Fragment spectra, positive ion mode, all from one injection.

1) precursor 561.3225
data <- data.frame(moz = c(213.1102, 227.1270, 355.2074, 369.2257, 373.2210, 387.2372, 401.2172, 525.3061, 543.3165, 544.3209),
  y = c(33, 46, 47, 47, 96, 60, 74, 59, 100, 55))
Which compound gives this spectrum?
Ion formula probably C28H49O11+. RT 295 s.
Peak assignments: 213.1102 C11H17O4+ | 227.1270 C12H19O4+ | 355.2074 C19H31O6+ | 369.2257 C20H33O6+ | 373.2210 C19H33O7+ | 387.2372 C20H35O7+ | 401.2172 C20H33O8+ | 525.3061 C28H45O9+ (loss of 2 H2O) | 543.3165 C28H47O10+ (loss of H2O)

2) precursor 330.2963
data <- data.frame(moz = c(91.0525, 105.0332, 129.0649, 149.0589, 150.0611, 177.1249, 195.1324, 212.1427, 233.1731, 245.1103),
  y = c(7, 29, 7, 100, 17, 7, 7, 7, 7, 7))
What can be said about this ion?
Ion formula probably C19H40NO3+. This scan alone may not settle the call. RT 295 s.

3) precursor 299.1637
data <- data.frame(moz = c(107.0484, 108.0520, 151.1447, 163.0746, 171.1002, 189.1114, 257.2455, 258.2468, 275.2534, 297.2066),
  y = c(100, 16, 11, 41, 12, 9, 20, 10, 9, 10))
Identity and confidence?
Ion formula probably C19H23O3+. RT 296 s.
Peak assignments: 107.0484 C7H7O+ | 163.0746 C10H11O2+ | 171.1002 C9H15O3+

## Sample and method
Sample origin: Homo sapiens
Instrument: maXis
Preparation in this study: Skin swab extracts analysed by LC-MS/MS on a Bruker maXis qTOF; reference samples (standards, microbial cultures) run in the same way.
Material: skin swab
Title: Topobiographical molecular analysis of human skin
